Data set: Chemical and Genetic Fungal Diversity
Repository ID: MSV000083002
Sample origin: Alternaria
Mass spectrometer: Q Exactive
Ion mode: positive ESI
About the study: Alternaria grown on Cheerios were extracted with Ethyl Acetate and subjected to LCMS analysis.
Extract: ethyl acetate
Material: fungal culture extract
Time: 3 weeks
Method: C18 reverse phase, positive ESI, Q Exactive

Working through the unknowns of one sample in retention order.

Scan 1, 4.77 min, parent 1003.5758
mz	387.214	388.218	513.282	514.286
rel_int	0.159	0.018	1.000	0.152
assignment	C21H32NaO5+	-	C28H42NaO7+	-
Annotation: Best ion formula, uncertain: C56H84NaO14+. (p = 0.67)

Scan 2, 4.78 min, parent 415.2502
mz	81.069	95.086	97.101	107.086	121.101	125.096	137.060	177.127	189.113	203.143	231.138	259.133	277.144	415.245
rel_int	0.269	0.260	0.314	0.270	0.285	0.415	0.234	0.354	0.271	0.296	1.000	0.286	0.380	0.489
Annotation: Small ions: 125.096 C8H13O+, 107.086 C8H11+, 97.101 C7H13+, 95.086 C7H11+.

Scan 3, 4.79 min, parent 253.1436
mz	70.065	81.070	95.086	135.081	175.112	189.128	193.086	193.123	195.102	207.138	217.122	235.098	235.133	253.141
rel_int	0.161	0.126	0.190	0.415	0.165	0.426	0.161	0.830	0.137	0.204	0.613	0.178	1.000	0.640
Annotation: Neutral losses: H2O to 235.133, 2 H2O to 217.122, C2H4O2 to 193.123, CH2O2 + H2O to 189.128. Small ions: 135.081 C9H11O+, 95.086 C7H11+, 81.070 C6H9+, 70.065 C4H8N+. Commonly read as 70.065 (proline immonium), though other structures fit.

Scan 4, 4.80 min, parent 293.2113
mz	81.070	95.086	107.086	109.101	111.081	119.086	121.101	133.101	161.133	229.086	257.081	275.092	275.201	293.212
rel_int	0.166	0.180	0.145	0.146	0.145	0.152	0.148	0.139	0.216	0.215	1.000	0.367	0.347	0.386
assignment	C6H9+	C7H11+ loss of C11H18O3	C8H11+ loss of C10H18O3	C8H13+ loss of C10H16O3	C7H11O+ loss of C11H18O2	C9H11+ loss of C9H18O3	-	C10H13+ loss of C8H16O3	C12H17+ loss of C6H12O3	-	-	-	C18H27O2+ loss of H2O	precursor
Annotation: The ion is C18H29O3+. (p = 0.98)

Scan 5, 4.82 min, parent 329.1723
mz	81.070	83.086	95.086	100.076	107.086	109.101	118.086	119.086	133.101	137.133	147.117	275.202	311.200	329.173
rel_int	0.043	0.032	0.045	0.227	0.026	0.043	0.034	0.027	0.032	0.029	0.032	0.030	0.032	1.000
assignment	C6H9+	C6H11+	C7H11+	-	C8H11+	C8H13+	-	C9H11+	C10H13+ loss of C8H13NaO4	C10H17+ loss of C8H9NaO4	C11H15+ loss of C7H11NaO4	-	-	precursor
Annotation: Ion C18H26NaO4+, likely [M+Na]+ of C18H26O4; structure open. This scan alone may not settle the call. (p = 0.75)

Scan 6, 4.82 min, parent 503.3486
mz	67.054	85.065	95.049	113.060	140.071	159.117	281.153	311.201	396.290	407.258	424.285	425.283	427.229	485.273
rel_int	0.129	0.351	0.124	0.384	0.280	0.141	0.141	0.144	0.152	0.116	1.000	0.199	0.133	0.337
assignment	C5H7+	C5H9O+	C6H7O+	C6H9O2+	C7H10NO2+	C12H15+	-	C21H27O2+ loss of C8H20N2O3	C26H38NO2+ loss of C3H9NO3	C27H35O3+ loss of C2H12N2O2	C27H38NO3+ loss of C2H9NO2	-	-	-
Annotation: Best ion formula, uncertain: C29H47N2O5+. This scan alone may not settle the call. (p = 0.90)

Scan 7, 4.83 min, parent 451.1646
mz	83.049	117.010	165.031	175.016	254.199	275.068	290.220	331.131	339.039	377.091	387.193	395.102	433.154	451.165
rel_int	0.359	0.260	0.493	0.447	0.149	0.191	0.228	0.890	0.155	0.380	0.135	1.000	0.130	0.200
assignment	C5H7O+	-	C5H10O4P+	C6H8O4P+	-	-	-	-	C11H17O8P2+ loss of C8H16	C15H23O7P2+ loss of C4H10O	-	C15H25O8P2+ loss of C4H8	C19H31O7P2+ loss of H2O	precursor
Annotation: Best ion formula, uncertain: C19H33O8P2+. (p = 0.61)

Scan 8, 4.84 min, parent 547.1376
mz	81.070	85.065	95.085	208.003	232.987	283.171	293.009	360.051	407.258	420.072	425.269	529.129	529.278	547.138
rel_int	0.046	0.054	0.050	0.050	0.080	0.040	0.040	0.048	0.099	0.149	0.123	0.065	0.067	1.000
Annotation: Small ions: 95.085 C7H11+, 85.065 C5H9O+, 81.070 C6H9+.

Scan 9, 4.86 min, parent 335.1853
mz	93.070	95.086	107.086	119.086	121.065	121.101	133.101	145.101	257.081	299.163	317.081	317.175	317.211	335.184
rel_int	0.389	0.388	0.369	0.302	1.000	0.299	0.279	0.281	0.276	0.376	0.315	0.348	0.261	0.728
assignment	C7H9+	C7H11+	C8H11+	C9H11+	C8H9O+	-	C10H13+	C11H13+ loss of C8H14O5	-	C19H23O3+ loss of 2 H2O	-	C19H25O4+ loss of H2O	-	precursor
Annotation: Ion C19H27O5+, likely [M+H]+ of C19H26O5; structure open. (p = 0.82)

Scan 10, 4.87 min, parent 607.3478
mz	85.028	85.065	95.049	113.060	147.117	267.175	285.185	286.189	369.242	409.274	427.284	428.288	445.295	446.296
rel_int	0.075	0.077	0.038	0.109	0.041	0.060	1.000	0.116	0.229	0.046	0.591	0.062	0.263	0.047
assignment	C4H5O2+	C5H9O+	-	C6H9O2+	C11H15+	C19H23O+	C19H25O2+	-	C24H33O3+	C27H37O3+ loss of C6H14O7	C27H39O4+ loss of C6H12O6	-	C27H41O5+ loss of C6H10O5	-
Annotation: Ion C33H51O10+, likely [M+H]+ of C33H50O10; structure open. Class: Steroids and steroid derivatives. (p = 0.87)

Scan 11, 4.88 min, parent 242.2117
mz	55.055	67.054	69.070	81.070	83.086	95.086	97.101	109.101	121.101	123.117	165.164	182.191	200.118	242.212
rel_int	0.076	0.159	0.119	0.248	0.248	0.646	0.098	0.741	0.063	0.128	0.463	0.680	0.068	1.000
assignment	C4H7+ loss of C10H21NO2	C5H7+ loss of C9H21NO2	C5H9+ loss of C9H19NO2	C6H9+ loss of C8H19NO2	C6H11+ loss of C8H17NO2	C7H11+ loss of C7H17NO2	C7H13+ loss of C7H15NO2	C8H13+ loss of C6H15NO2	-	C9H15+ loss of C5H13NO2	C12H21+ loss of C2H7NO2	C12H24N+ loss of C2H4O2	-	precursor
Annotation: Ion C14H28NO2+, likely [M+H]+ of C14H27NO2; structure open. (p = 0.83)

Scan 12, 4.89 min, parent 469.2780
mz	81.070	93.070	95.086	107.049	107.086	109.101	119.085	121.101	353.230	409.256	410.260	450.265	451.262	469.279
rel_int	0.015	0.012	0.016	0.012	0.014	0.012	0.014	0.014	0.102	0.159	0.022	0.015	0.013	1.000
assignment	C6H9+	C7H9+	C7H11+	C7H7O+	C8H11+	C8H13+	C9H11+	-	C18H34NaO5+ loss of C5H8O3	C21H38NaO6+ loss of C2H4O2	-	-	-	precursor
Annotation: Best ion formula, uncertain: C23H42NaO8+. (p = 0.56)

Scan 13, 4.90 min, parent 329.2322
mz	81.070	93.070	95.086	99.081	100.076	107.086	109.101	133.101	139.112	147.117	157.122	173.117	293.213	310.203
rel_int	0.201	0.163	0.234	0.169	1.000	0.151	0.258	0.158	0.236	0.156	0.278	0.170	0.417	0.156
assignment	C6H9+	C7H9+	C7H11+	C6H11O+	-	C8H11+	C8H13+	C10H13+ loss of C8H20O5	C9H15O+ loss of C9H18O4	C11H15+ loss of C7H18O5	C9H17O2+ loss of C9H16O3	C9H17O3+ loss of C9H16O2	-	-
Annotation: Best ion formula, uncertain: C18H33O5+. (p = 0.59)

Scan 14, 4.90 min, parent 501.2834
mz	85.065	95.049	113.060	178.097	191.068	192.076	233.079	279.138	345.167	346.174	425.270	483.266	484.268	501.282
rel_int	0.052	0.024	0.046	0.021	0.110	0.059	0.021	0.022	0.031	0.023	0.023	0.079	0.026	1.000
assignment	C5H9O+	C6H7O+	C6H9O2+	-	C9H12NaO3+	-	C11H14NaO4+	-	C18H26NaO5+ loss of C9H16O2	C18H27NaO5+•	C27H37O4+ loss of H5NaO3	-	-	precursor
Annotation: Ion C27H42NaO7+, likely [M+Na]+ of C27H42O7; structure open. This scan alone may not settle the call. (p = 0.86)

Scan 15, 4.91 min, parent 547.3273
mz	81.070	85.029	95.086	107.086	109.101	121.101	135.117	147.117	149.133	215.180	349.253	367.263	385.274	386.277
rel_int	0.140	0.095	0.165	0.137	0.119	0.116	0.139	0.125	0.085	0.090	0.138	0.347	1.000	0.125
assignment	C6H9+	C4H5O2+	C7H11+	C8H11+	C8H13+	-	C10H15+	C11H15+	C11H17+	C16H23+	C25H33O+ loss of C6H14O7	C25H35O2+ loss of C6H12O6	C25H37O3+ loss of C6H10O5	-
Annotation: Ion C31H47O8+, likely [M+H]+ of C31H46O8; structure open. (p = 0.85)

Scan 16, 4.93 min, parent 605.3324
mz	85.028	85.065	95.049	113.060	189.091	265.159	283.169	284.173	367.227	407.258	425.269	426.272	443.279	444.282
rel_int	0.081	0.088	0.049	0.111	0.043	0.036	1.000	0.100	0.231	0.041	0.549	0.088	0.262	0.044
assignment	C4H5O2+	C5H9O+	C6H7O+	C6H9O2+	C12H13O2+	-	C19H23O2+	-	C24H31O3+	C27H35O3+ loss of C6H14O7	C27H37O4+ loss of C6H12O6	-	C27H39O5+ loss of C6H10O5	-
Annotation: Ion C33H49O10+, likely [M+H]+ of C33H48O10; structure open. Class: Steroids and steroid derivatives. (p = 0.88)

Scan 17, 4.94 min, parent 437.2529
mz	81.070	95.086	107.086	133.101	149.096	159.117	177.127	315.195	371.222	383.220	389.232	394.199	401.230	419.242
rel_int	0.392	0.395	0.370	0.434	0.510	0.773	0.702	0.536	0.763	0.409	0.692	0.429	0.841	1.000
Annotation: Formula candidates: C23H34N4NaO3+, score 0.17. Neutral losses: H2O to 419.242. Small ions: 159.117 C12H15+, 149.096 C10H13O+, 133.101 C10H13+, 107.086 C8H11+, 95.086 C7H11+, 81.070 C6H9+.

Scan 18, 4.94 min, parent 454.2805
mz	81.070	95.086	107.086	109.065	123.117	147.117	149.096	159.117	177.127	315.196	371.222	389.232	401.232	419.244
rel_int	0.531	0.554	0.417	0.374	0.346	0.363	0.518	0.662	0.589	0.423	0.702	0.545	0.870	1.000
assignment	C6H9+	C7H11+	C8H11+	C7H9O+	C9H15+	C11H15+	C10H13O+	C12H15+	C12H17O+	-	C23H31O4+ loss of CH9NO3	C23H33O5+ loss of CH7NO2	C24H33O5+ loss of 2 H2O + NH3	C24H35O6+ loss of H2O + NH3
Annotation: Ion C24H40NO7+, likely [M+NH4]+ of C24H36O7; structure open. (p = 0.85)

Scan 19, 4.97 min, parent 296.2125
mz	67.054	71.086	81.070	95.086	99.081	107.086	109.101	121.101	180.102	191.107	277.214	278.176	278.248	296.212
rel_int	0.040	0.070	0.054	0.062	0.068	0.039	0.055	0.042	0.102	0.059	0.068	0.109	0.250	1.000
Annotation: Small ions: 109.101 C8H13+, 107.086 C8H11+, 95.086 C7H11+, 81.070 C6H9+, 71.086 C5H11+, 67.054 C5H7+.

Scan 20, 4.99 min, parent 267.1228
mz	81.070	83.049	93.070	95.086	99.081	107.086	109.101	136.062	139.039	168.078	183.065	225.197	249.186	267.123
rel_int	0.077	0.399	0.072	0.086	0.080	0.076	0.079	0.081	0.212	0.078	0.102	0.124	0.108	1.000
assignment	C6H9+ loss of C8H10O5	C5H7O+ loss of C9H12O4	C7H9+ loss of C7H10O5	C7H11+ loss of C7H8O5	C6H11O+ loss of C8H8O4	C8H11+ loss of C6H8O5	C8H13+ loss of C6H6O5	-	C7H7O3+ loss of C7H12O2	C9H12O3+•	C9H11O4+ loss of C5H8O	-	-	precursor
Annotation: Ion C14H19O5+, likely [M+H]+ of C14H18O5; structure open. (p = 0.84)

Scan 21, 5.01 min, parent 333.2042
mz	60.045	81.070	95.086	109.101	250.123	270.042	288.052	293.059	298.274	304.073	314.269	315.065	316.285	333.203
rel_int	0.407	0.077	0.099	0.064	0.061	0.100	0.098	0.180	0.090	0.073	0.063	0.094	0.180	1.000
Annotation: Best ion formula, uncertain: C18H30NaO4+. This scan alone may not settle the call.

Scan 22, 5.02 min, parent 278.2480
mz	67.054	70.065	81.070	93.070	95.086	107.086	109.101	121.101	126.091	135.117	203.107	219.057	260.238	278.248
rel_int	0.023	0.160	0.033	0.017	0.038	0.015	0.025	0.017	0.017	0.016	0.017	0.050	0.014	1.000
assignment	C5H7+	C4H8N+	C6H9+ loss of C12H23NO	C7H9+ loss of C11H23NO	C7H11+ loss of C11H21NO	C8H11+ loss of C10H21NO	C8H13+ loss of C10H19NO	-	C7H12NO+ loss of C11H20	C10H15+ loss of C8H17NO	-	-	C18H30N+ loss of H2O	precursor
Annotation: Ion C18H32NO+, likely [M+H]+ of C18H31NO; structure open. This scan alone may not settle the call. (p = 0.77)

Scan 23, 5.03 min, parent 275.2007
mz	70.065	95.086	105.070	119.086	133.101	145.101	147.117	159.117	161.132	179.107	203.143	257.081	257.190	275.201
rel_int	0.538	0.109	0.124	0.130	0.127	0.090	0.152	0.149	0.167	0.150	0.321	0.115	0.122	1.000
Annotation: Neutral losses: H2O to 257.190. Small ions: 161.132 C12H17+, 159.117 C12H15+, 147.117 C11H15+, 145.101 C11H13+, 133.101 C10H13+, 119.086 C9H11+, 105.070 C8H9+, 95.086 C7H11+, 70.065 C4H8N+. Commonly read as 70.065 (proline immonium), though other structures fit.

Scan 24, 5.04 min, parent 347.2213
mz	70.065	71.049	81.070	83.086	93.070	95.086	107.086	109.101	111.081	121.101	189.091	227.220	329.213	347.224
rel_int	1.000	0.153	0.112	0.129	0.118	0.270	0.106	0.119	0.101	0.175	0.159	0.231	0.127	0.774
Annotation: Small ions: 111.081 C7H11O+, 109.101 C8H13+, 107.086 C8H11+, 95.086 C7H11+, 93.070 C7H9+, 83.086 C6H11+, 81.070 C6H9+, 71.049 C4H7O+, 70.065 C4H8N+. Commonly read as 70.065 (proline immonium), though other structures fit.

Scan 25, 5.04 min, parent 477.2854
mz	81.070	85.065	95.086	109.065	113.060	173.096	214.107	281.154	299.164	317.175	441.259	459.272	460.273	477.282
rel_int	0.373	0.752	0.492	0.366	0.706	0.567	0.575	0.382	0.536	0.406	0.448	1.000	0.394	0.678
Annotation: Small ions: 113.060 C6H9O2+, 109.065 C7H9O+, 95.086 C7H11+, 85.065 C5H9O+, 81.070 C6H9+.

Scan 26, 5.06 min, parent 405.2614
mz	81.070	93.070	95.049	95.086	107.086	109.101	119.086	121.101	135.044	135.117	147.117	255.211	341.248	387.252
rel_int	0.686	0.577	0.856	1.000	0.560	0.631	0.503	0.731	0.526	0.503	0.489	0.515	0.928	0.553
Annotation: Neutral losses: H2O to 387.252. Small ions: 147.117 C11H15+, 135.117 C10H15+, 119.086 C9H11+, 109.101 C8H13+, 107.086 C8H11+, 95.086 C7H11+, 95.049 C6H7O+, 93.070 C7H9+, 81.070 C6H9+.

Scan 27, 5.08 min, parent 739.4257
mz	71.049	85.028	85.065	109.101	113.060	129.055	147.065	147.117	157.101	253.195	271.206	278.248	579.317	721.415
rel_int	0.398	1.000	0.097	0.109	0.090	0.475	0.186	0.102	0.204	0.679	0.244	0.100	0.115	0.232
assignment	C4H7O+	C4H5O2+	C5H9O+	C8H13+	C6H9O2+	C6H9O3+	C6H11O4+	C11H15+	C12H13+	C19H25+	C19H27O+	-	C31H47O10+ loss of C8H16O3	C39H61O12+ loss of H2O
Annotation: [M+H]+ of C39H62O13; a weak lead is CC1OC(OC2C(OC3CCC4(C)C(=CCC5C4CCC4(C)C5CC5OC6(CCC(CO)CO6)C(C)C54)C3)OC(CO)C(O)C2O)C(O)C(O)C1O or something close to it. Class: Steroids and steroid derivatives. (p = 0.52)

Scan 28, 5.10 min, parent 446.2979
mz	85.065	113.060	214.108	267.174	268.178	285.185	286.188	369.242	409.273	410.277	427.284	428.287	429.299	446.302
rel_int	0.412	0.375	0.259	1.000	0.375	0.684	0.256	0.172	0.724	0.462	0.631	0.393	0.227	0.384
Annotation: Ion C27H41O5+, likely [M+H]+ of C27H40O5; structure open. What was isolated is the M+1 isotope of that ion. (p = 0.81)

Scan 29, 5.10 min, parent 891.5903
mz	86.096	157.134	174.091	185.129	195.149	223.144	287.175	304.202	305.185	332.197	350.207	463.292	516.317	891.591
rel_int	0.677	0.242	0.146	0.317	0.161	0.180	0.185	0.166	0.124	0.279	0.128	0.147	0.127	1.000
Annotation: Small ions: 157.134 C8H17N2O+, 86.096 C5H12N+. Commonly read as 86.096 (leucine or isoleucine immonium), though other structures fit.
